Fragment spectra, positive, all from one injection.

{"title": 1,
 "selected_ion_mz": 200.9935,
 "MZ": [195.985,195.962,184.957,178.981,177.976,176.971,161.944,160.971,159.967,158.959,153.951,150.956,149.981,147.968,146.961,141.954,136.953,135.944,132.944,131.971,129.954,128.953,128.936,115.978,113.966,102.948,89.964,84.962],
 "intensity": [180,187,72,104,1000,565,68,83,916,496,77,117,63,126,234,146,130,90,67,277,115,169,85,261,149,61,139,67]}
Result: Likely inorganic or metal-containing ion. tR 14.9 min.

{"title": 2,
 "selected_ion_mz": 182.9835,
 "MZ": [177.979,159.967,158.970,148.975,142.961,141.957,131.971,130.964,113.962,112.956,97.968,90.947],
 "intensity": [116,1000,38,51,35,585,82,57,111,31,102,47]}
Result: Likely inorganic or metal-containing ion. tR 14.9 min.

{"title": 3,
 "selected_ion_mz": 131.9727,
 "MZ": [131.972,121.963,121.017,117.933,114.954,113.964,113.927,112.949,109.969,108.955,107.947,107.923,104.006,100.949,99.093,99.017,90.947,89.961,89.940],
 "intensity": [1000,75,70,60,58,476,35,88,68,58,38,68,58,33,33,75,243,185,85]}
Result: Likely iron adduct ion: FeC2H6NO2+. This scan alone may not settle the call. tR 14.9 min.

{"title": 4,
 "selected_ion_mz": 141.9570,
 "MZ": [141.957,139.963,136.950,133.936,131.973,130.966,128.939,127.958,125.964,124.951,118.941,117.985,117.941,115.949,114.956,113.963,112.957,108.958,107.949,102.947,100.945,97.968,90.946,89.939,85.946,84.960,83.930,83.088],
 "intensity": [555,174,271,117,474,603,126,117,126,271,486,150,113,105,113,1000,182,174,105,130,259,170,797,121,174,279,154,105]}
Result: Likely inorganic or metal-containing ion. tR 14.9 min.

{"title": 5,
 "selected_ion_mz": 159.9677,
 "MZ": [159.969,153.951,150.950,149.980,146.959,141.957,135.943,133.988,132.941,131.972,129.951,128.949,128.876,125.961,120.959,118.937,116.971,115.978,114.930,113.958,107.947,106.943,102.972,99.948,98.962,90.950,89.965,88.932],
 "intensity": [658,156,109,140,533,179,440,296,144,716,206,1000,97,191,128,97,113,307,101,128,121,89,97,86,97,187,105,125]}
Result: Likely inorganic or metal-containing ion. tR 14.9 min.

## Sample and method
Source: Citrus sinensis
Mass spectrometer: maXis 4G
Sample: extract: ethanol (100%); material: leaf
Dataset: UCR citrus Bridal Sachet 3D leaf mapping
